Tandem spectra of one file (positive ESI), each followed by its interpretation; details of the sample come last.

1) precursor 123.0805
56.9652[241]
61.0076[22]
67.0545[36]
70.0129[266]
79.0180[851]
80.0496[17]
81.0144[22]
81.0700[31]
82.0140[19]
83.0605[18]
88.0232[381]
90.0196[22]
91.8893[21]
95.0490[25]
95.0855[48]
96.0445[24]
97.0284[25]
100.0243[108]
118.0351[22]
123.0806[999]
C8H11O+; most likely C8H10O as [M+H]+. No structure assigned. Elutes at 164 s.

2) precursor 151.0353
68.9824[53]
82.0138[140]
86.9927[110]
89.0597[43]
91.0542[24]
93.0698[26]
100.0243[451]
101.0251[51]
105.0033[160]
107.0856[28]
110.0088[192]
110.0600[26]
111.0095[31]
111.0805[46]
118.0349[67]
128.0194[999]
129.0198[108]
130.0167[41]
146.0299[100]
Probably not a sample metabolite as such: magnesium adduct ion, MgC5H7N2O2+. Elutes at 150 s.

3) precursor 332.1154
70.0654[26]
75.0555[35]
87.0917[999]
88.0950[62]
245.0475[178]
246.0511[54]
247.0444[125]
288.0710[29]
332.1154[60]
Candidate ion formulas, none certain: C17H19ClN3O2+, score 0.71. Top candidate: [M+H]+ of C17H18ClN3O2. Assuming C17H19ClN3O2+: fragments: 245.0475 C13H10ClN2O+, 87.0917 C4H11N2+. Elutes at 137 s.

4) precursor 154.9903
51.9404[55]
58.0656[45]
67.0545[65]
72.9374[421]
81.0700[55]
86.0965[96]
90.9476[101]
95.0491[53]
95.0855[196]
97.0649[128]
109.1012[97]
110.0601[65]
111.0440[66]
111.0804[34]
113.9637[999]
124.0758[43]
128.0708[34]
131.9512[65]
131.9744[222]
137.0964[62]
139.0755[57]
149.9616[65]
Probably not a sample metabolite as such: iron adduct ion, FeC4H7N2O+. Elutes at 144 s.

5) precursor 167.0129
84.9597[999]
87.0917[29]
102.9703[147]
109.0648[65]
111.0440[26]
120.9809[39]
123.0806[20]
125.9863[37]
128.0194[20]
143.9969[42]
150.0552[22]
Reads as inorganic or metal-containing ion. Elutes at 137 s.

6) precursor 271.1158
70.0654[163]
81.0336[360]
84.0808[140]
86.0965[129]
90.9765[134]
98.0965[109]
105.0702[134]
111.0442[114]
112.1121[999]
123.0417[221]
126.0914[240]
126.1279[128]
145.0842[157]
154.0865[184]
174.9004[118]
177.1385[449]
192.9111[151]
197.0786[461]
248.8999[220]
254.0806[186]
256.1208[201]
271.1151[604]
Fragments with one fitting formula: 154.0865 C8H12NO2+, 126.0914 C7H12NO+, 112.1121 C7H14N+, 105.0702 C8H9+, 98.0965 C6H12N+, 86.0965 C5H12N+, 84.0808 C5H10N+, 81.0336 C5H5O+, 70.0654 C4H8N+. Elutes at 150 s.

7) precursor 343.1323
70.0654[59] C4H8N+
72.0809[55] C4H10N+
81.0336[64] C5H5O+
84.0808[383] C5H10N+
86.0601[146] C4H8NO+
86.0965[121] C5H12N+
89.0597[49]
102.0913[70] C5H12NO+
116.0706[48]
137.0599[50]
140.1072[163] C8H14NO+
142.1228[120] C8H16NO+
149.1073[47] C9H13N2+ (loss of C9H7ClN2O)
163.0387[146] C4H8ClN4O+ (loss of C14H12)
175.0391[150] C5H8ClN4O+ (loss of C13H12)
184.0970[243]
198.1126[42]
286.0739[999] C15H13ClN3O+ (loss of C3H7N)
287.0777[159]
288.0710[189]
312.0894[66] C17H15ClN3O+ (loss of CH5N)
343.1318[751] precursor
C18H20ClN4O+; most likely C18H19ClN4O as [M+H]+. No structure assigned. This scan alone may not settle the call. Elutes at 170 s.

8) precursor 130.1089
60.0560[999]
69.0702[93]
71.0606[300] C3H7N2+ (loss of CH5N3)
71.9296[54]
72.9374[147]
77.9989[61]
78.9971[59]
84.0444[111]
85.0509[177]
87.0041[588]
88.0042[66]
88.0869[154] C3H10N3+ (loss of CH2N2)
88.9525[86]
89.9398[68]
97.0075[231]
107.9504[100]
113.0823[79] C4H9N4+ (loss of NH3)
113.9638[439]
120.0238[56]
122.0192[84]
125.9613[55]
130.1089[628] precursor
C4H12N5+; most likely C4H11N5 as [M+H]+. No structure assigned. Elutes at 137 s.

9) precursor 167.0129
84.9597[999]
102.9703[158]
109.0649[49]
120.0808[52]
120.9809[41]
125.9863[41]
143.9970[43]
Reads as inorganic or metal-containing ion. Elutes at 165 s.

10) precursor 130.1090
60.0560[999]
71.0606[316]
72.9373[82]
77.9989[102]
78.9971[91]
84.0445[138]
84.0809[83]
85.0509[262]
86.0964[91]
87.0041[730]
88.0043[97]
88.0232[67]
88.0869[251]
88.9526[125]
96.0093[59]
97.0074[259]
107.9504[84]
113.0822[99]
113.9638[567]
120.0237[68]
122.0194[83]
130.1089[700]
C4H12N5+; most likely C4H11N5 as [M+H]+. No structure assigned. Elutes at 164 s.

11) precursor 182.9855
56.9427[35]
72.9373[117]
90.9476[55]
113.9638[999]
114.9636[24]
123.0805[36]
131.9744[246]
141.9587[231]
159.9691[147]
Reads as inorganic or metal-containing ion. Elutes at 140 s.

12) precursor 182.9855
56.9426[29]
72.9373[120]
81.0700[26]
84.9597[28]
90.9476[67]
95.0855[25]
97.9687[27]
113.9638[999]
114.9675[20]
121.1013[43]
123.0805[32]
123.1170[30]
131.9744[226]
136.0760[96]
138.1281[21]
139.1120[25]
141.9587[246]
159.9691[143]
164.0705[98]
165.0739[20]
Reads as inorganic or metal-containing ion. Elutes at 174 s.

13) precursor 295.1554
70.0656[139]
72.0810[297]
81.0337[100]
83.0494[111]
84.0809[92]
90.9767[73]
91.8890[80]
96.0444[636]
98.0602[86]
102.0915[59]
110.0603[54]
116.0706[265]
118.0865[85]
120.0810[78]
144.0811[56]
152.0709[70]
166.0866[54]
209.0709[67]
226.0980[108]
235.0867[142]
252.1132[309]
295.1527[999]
Fragments with one fitting formula: 144.0811 C10H10N+, 120.0810 C8H10N+, 110.0603 C6H8NO+, 102.0915 C5H12NO+, 98.0602 C5H8NO+, 96.0444 C5H6NO+, 84.0809 C5H10N+, 83.0494 C5H7O+, 81.0337 C5H5O+, 72.0810 C4H10N+, 70.0656 C4H8N+. Candidate ion formulas, none certain: C17H19N4O+, score 0.25. Elutes at 155 s.

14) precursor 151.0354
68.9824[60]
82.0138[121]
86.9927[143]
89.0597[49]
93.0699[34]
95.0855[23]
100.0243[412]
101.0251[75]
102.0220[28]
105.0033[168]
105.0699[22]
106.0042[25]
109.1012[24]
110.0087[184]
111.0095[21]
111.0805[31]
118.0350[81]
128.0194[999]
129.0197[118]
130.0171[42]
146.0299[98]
Probably not a sample metabolite as such: magnesium adduct ion, MgC5H7N2O2+. Elutes at 162 s.

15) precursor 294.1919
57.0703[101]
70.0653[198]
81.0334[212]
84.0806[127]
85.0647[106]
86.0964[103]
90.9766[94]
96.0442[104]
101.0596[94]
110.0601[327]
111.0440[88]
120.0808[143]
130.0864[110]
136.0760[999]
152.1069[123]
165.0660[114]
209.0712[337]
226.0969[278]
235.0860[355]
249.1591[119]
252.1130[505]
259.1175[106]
Fragments with one fitting formula: 130.0864 C6H12NO2+, 101.0596 C5H9O2+, 86.0964 C5H12N+, 85.0647 C5H9O+, 84.0806 C5H10N+, 81.0334 C5H5O+, 70.0653 C4H8N+, 57.0703 C4H9+. Elutes at 147 s.

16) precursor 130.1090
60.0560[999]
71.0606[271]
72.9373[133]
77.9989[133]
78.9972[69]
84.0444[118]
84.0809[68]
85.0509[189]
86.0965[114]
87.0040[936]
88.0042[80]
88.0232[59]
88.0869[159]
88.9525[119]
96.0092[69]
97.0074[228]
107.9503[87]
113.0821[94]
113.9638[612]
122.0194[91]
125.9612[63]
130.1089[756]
C4H12N5+; most likely C4H11N5 as [M+H]+. No structure assigned. Elutes at 152 s.

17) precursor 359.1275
70.0654[242] C4H8N+
86.0965[56] C5H12N+
96.0443[103] C5H6NO+
101.1074[151] C5H13N2+
102.0550[131] C4H8NO2+
116.0707[319] C5H10NO2+
120.0809[341] C8H10N+
121.0649[129] C8H9O+
149.0710[74] C8H9N2O+
155.0857[57] C12H11+
166.0977[70] C8H12N3O+ (loss of C10H8ClNO)
184.1083[932] C8H14N3O2+ (loss of C10H6ClN)
185.1117[78]
217.1336[121] C13H17N2O+ (loss of C5H3ClN2O)
245.1283[139] C14H17N2O2+ (loss of C4H3ClN2)
270.0790[999] C15H13ClN3+ (loss of C3H7NO2)
271.0827[178]
272.0760[193]
286.1548[117] C16H20N3O2+ (loss of C2ClN)
331.1761[162]
341.1614[72]
359.1266[218] precursor
Ion formula probably C18H20ClN4O2+. This scan alone may not settle the call. Elutes at 157 s.

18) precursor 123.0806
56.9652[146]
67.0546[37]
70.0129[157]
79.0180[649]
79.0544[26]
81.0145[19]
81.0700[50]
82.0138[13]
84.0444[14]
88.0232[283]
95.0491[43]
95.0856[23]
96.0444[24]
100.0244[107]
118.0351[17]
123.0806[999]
C8H11O+; most likely C8H10O as [M+H]+. No structure assigned. Elutes at 140 s.

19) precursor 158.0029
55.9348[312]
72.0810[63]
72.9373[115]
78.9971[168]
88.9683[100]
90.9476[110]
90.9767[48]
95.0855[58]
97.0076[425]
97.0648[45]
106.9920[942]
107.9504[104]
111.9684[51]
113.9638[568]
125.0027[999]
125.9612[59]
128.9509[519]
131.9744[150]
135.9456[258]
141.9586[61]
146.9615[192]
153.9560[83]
Probably not a sample metabolite as such: iron adduct ion, FeC5H10O2+. This scan alone may not settle the call. Elutes at 152 s.

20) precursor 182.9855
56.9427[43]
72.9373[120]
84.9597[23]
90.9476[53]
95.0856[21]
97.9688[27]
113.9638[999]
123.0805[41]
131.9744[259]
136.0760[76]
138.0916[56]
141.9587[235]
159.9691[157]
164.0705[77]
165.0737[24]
Reads as inorganic or metal-containing ion. Elutes at 163 s.

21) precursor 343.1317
58.0656[36] C3H8N+
70.0654[15]
72.0810[16]
84.0808[201] C5H10N+
86.0964[86] C5H12N+
87.0918[27]
89.0597[15]
99.0916[16]
101.1074[369] C5H13N2+
132.1021[59]
140.0709[20]
153.0658[16]
213.0669[23]
243.0314[27]
245.0476[113] C13H10ClN2O+ (loss of C5H10N2)
286.0740[675] C15H13ClN3O+ (loss of C3H7N)
287.0775[120]
288.0710[150]
312.0892[32] C17H15ClN3O+ (loss of CH5N)
325.1196[16]
328.1209[24]
343.1312[999] precursor
C18H20ClN4O+; most likely C18H19ClN4O as [M+H]+. No structure assigned. Elutes at 144 s.

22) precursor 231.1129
84.0445[139] C4H6NO+ (loss of C9H9NO)
84.9597[92]
86.0964[177]
90.0548[178] C3H8NO2+ (loss of C10H7N)
91.8902[105]
95.0855[215] C7H11+ (loss of C6H4N2O2)
102.0913[110]
105.0698[115] C8H9+ (loss of C5H6N2O2)
111.0443[104] C6H7O2+ (loss of C7H8N2)
114.0916[195]
116.0707[172] C5H10NO2+ (loss of C8H5N)
123.0805[999] C8H11O+ (loss of C5H4N2O)
124.0841[164]
130.0654[107] C9H8N+ (loss of C4H7NO2)
148.0969[150]
158.0963[576] C11H12N+ (loss of C2H3NO2)
169.1222[443]
170.1252[113]
184.1331[107]
188.0709[215] C11H10NO2+ (loss of C2H5N)
214.0866[157] C13H12NO2+ (loss of NH3)
231.1117[358] precursor
Ion formula probably C13H15N2O2+. Elutes at 142 s.

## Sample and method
Source: Homo sapiens
MS platform: Q Exactive
Material: stool
Method: positive mode, Q Exactive
Clinical group: schizophrenia
Title: Schizophrenia and aging study
